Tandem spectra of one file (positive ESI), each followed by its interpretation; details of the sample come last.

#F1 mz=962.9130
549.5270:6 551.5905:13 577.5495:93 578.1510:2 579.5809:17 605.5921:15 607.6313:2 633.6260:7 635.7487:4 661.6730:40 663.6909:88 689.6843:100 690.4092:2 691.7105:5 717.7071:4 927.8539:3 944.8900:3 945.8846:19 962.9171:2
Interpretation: The ion is C61H120NO6+. Class: Glycerolipids. This scan alone may not settle the call. RT 30.0 min.
Peak assignments: 962.9171 precursor; 945.8846 C61H117O6+ (NH3 lost); 689.6843 C46H89O3+; 549.5270 C36H69O3+

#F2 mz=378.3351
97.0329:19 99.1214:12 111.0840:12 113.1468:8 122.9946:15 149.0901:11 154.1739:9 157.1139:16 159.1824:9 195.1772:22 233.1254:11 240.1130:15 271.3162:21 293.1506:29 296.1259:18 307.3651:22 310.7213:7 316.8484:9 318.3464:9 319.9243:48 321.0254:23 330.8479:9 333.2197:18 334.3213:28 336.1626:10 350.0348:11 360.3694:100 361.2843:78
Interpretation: The ion is C22H45NNaO2+. Another ion of the same compound would help confirm this. Some main peaks are unassigned, so the spectrum may be mixed. RT 30.1 min.

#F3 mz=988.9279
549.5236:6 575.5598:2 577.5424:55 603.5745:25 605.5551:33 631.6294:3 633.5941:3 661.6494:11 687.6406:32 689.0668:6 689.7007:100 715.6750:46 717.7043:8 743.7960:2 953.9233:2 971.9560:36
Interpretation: Tentative composition C63H122NO6+. RT 30.0 min.

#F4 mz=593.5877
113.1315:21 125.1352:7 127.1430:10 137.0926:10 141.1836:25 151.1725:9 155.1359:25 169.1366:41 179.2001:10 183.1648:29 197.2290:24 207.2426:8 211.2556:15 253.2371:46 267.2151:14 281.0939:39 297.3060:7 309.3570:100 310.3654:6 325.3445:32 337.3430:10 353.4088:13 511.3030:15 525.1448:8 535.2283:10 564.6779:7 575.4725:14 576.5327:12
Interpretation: Tentative composition C39H77O3+. This scan alone may not settle the call. Some main peaks are unassigned, so the spectrum may be mixed. RT 29.9 min.

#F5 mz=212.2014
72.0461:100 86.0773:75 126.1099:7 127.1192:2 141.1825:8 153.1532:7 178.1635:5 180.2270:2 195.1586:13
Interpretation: Tentative composition C13H26NO+. Some main peaks are unassigned, so the spectrum may be mixed. RT 30.1 min.

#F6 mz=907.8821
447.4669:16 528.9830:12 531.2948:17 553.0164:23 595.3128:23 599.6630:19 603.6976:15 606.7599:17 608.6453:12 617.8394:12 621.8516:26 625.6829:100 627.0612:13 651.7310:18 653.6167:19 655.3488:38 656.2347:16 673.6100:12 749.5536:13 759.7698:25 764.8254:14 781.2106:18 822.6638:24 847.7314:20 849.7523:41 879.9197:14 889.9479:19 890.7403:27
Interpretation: Tentative composition C57H115N2O5+. Another ion of the same compound would help confirm this. RT 30.0 min.

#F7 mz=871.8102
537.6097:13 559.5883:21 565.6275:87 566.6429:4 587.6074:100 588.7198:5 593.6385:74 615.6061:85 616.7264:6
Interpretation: Tentative composition C55H108NaO5+. Another ion of the same compound would help confirm this. RT 29.9 min.

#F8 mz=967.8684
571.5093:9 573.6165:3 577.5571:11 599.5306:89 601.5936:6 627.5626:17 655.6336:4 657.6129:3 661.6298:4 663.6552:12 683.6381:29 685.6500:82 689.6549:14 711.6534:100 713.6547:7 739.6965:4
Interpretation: Tentative composition C61H116NaO6+. RT 30.1 min.
Peak assignments: 711.6534 C44H87O6+; 683.6381 C46H83O3+

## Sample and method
Sample origin: Homo sapiens
Mass spectrometer: LTQ Orbitrap Velos
Study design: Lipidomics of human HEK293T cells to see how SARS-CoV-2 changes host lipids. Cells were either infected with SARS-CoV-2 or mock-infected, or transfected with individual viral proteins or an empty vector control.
Sample: material: cells; time: 48 h; strain: HEK293T; treatment: viral protein M plasmid
Study: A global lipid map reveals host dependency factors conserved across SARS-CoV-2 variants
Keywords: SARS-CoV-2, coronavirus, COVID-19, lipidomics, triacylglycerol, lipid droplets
